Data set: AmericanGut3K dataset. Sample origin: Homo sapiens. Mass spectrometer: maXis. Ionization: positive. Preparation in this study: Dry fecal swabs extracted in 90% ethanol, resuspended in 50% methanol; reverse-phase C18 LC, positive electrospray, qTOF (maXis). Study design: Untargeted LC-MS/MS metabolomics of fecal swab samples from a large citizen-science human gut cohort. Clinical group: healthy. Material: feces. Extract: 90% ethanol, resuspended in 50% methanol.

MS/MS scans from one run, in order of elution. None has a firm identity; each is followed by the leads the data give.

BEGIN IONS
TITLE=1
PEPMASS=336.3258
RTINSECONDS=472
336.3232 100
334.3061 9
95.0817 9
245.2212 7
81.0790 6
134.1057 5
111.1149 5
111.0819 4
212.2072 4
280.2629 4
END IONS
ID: Ion formula probably C22H42NO+.

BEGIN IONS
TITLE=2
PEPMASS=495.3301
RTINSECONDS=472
311.2936 100 C20H39O2+
133.0854 25
312.2966 22
89.0600 17
177.1107 13
267.2677 5 C18H35O+
221.1387 5
265.1606 4
155.0977 3
END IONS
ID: Ion formula probably C26H48NaO7+. This ion alone may not settle the call.

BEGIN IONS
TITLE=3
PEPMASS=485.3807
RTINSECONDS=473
485.3811 100 precursor
311.2938 32 C20H39O2+
312.2983 10
267.2690 4
89.0583 3
210.1151 3
313.3010 3
188.1038 2
351.2079 2
249.2607 1
END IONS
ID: Ion formula probably C28H53O6+. This scan alone may not settle the call.
Candidates for C28H52O6 [M+H]+, with the chance of each: C=C(C)C(=O)OCCOCCOCCOC(=O)CCCCCCCCCCCCCCCCC: 20%; other: 80%
